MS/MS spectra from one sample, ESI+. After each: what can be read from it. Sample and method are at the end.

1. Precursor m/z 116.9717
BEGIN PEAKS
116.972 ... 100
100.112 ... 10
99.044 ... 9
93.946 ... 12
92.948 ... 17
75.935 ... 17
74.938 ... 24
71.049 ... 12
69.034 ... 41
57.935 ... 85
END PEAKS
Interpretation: Reads as inorganic or metal-containing ion. Retention time: 18.1 min.

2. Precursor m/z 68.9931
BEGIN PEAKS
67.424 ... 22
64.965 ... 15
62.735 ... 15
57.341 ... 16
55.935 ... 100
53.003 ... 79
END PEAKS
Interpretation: Reads as inorganic or metal-containing ion. A better scan would help confirm this. Retention time: 18.1 min.

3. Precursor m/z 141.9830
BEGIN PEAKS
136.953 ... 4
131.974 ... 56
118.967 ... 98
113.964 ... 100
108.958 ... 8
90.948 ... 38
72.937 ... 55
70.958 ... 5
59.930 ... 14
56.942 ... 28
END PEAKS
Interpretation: Reads as inorganic or metal-containing ion. Retention time: 18.1 min.

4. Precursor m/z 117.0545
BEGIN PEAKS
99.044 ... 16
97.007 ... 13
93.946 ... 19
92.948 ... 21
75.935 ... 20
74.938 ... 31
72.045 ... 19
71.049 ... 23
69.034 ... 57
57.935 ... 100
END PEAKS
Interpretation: Likely formula C5H8O3 ([M+H]+, ion C5H9O3+). Some main peaks are unassigned, so the spectrum may be mixed. Retention time: 18.1 min.

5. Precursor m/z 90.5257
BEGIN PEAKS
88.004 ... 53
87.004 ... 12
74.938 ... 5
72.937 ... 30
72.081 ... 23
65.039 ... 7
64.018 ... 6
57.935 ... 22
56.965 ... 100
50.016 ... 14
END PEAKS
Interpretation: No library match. Formula: undetermined. Retention time: 18.1 min.

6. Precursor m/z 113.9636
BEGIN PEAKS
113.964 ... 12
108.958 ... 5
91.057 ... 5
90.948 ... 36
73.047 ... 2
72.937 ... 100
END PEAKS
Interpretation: Probably not a sample metabolite as such: iron adduct ion, FeC2H4NO+. Retention time: 18.1 min.

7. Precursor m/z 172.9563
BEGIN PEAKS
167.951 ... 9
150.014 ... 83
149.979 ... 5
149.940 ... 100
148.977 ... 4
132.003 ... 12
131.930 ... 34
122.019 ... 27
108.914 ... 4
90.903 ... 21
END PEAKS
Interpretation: Reads as inorganic or metal-containing ion. A better scan would help confirm this. Retention time: 18.1 min.

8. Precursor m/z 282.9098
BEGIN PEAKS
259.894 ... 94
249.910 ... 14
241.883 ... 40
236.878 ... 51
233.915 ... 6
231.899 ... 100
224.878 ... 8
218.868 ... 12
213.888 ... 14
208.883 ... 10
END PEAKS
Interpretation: Reads as inorganic or metal-containing ion. Retention time: 18.1 min.

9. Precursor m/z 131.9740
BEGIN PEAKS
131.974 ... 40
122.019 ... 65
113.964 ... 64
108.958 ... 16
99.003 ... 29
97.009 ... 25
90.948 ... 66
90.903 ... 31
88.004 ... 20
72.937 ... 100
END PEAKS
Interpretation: Reads as inorganic or metal-containing ion. Retention time: 18.1 min.

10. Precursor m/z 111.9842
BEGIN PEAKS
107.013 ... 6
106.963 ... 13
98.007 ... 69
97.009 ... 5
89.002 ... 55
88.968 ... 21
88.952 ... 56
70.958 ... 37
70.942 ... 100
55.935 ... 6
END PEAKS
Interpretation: Reads as inorganic or metal-containing ion. Retention time: 18.1 min.

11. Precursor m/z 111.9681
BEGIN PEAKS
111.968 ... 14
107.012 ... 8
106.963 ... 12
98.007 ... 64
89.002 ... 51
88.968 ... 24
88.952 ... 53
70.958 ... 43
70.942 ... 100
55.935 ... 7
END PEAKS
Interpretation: Reads as inorganic or metal-containing ion. Retention time: 18.2 min.

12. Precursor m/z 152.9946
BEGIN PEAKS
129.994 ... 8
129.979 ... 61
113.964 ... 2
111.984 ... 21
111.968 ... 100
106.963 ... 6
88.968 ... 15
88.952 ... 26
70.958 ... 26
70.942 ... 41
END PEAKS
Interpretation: Reads as inorganic or metal-containing ion. Retention time: 18.2 min.

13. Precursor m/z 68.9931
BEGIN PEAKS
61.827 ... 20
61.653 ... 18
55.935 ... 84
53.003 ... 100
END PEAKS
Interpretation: Reads as inorganic or metal-containing ion. A better scan would help confirm this. Retention time: 18.2 min.

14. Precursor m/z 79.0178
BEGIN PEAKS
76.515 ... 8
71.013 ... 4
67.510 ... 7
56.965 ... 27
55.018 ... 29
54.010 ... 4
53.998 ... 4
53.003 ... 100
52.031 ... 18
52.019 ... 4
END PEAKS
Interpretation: Ion formula C5H3O+; adduct and structure open. Possibly formed in the source. Retention time: 18.2 min.
Peak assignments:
  53.003 = C3HO+

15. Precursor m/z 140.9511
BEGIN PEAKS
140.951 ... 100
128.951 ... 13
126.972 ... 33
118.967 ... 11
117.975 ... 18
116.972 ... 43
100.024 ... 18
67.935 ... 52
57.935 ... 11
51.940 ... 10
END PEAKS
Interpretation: Reads as inorganic or metal-containing ion. Retention time: 18.2 min.

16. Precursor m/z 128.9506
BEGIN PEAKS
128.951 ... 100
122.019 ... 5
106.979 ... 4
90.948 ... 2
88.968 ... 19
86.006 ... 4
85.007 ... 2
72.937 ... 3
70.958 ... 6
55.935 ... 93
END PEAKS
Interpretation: Reads as inorganic or metal-containing ion. Retention time: 18.2 min.

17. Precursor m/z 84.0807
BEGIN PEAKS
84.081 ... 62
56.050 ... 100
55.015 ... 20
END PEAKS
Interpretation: Likely formula C5H9N ([M+H]+, ion C5H10N+). A better scan would help confirm this. Retention time: 18.2 min.
Structure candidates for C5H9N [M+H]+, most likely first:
  14% 2-Methylbutyronitrile, CCC(C)C#N
  4% 1-methyl-1-azaspiro[2.2]pentane, CN1CC12CC2
  3% N-ethylcyclopropen-1-amine, CCNC1=CC1
  79% not listed
Peak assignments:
  56.050 = C3H6N+
  84.081 = C5H10N+ precursor

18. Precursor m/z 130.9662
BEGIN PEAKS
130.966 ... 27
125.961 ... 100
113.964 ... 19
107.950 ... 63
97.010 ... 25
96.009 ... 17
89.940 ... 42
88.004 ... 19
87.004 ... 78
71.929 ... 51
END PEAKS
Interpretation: Probably not a sample metabolite as such: iron adduct ion, FeC2H5NO2+. Retention time: 18.2 min.

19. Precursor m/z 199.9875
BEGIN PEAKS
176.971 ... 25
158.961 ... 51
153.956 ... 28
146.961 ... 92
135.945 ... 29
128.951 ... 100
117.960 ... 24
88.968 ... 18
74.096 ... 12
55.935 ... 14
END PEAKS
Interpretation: Reads as inorganic or metal-containing ion. Retention time: 18.2 min.

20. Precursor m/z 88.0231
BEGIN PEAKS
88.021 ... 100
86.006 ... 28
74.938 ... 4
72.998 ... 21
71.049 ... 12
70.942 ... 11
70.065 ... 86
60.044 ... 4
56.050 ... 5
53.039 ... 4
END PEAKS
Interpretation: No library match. Formula: undetermined. Small ions: 56.050 C3H6N+. Retention time: 18.2 min.

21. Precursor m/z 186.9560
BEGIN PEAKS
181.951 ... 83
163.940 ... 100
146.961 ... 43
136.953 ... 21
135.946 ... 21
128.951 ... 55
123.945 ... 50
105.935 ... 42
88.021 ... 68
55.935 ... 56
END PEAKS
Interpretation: Reads as inorganic or metal-containing ion. Retention time: 18.3 min.

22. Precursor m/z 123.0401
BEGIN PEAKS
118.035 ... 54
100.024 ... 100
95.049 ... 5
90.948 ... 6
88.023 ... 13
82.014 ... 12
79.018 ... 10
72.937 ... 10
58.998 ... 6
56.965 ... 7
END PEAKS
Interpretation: Probably not a sample metabolite as such: magnesium adduct ion, MgC4H7N2O+. Retention time: 18.3 min.

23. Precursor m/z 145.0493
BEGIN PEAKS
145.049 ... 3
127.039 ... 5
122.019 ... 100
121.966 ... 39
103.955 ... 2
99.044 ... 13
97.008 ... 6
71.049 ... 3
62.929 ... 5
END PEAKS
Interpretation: Ion formula C6H9O4+; adduct and structure open. Possibly formed in the source. Some main peaks are unassigned, so the spectrum may be mixed. Retention time: 18.3 min.

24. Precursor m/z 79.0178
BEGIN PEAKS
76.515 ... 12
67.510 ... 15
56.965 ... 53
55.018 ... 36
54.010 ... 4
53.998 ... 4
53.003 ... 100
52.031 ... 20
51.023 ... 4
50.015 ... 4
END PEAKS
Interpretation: Ion formula C5H3O+; adduct and structure open. Possibly formed in the source. Retention time: 18.3 min.

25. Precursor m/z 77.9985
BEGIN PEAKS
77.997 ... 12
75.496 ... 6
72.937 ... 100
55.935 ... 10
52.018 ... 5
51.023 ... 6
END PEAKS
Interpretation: Reads as inorganic or metal-containing ion. Retention time: 18.3 min.

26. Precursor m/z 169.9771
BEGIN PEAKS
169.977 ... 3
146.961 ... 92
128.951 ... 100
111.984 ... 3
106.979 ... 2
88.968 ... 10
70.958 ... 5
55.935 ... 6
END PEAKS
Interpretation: Reads as inorganic or metal-containing ion. Retention time: 18.3 min.

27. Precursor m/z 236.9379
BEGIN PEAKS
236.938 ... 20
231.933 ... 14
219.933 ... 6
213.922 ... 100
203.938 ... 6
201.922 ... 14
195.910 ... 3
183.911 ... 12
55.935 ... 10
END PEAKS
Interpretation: Reads as inorganic or metal-containing ion. Retention time: 18.3 min.

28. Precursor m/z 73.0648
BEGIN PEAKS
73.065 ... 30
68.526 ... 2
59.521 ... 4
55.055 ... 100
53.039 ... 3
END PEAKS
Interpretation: Likely formula C4H8O ([M+H]+, ion C4H9O+). Class: Organooxygen compounds. Retention time: 18.3 min.
Structure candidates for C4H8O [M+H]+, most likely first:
  41% Butanone, CCC(C)=O
  11% 2-methylpropanal, CC(C)C=O
  48% not listed
Peak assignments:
  55.055 = C4H7+
  73.065 = C4H9O+ precursor

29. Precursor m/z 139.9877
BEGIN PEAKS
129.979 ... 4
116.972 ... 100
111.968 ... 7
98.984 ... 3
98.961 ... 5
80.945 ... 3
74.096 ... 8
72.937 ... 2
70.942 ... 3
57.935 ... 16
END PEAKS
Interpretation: Reads as inorganic or metal-containing ion. Retention time: 18.3 min.

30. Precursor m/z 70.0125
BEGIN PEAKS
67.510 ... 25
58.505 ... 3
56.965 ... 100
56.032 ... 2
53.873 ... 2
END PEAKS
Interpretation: Reads as inorganic or metal-containing ion. A better scan would help confirm this. Retention time: 18.4 min.

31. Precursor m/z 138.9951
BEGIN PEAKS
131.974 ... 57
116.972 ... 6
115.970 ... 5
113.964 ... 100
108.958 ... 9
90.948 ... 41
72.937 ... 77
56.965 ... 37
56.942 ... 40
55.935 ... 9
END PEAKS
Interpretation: Reads as inorganic or metal-containing ion. Retention time: 18.4 min.

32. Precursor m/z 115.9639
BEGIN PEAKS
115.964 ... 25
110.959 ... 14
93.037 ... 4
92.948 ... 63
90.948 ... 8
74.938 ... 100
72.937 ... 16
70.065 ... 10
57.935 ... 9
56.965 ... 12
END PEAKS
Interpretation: Reads as inorganic or metal-containing ion. Retention time: 18.4 min.

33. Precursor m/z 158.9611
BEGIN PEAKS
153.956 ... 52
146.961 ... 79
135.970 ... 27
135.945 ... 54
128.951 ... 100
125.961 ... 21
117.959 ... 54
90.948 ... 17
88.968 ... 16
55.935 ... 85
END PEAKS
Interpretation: Reads as inorganic or metal-containing ion. Retention time: 18.4 min.

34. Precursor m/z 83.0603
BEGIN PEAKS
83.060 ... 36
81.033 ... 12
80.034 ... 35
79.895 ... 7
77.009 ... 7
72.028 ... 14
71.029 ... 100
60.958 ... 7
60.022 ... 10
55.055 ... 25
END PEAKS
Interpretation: Likely formula C4H6N2 ([M+H]+, ion C4H7N2+). Some main peaks are unassigned, so the spectrum may be mixed. Retention time: 18.4 min.

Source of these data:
Species: Homo sapiens
Method: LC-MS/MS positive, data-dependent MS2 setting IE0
Material: saliva
Data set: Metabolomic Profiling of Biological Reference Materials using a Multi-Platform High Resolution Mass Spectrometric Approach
Tags: Metabolomics, Biofluid
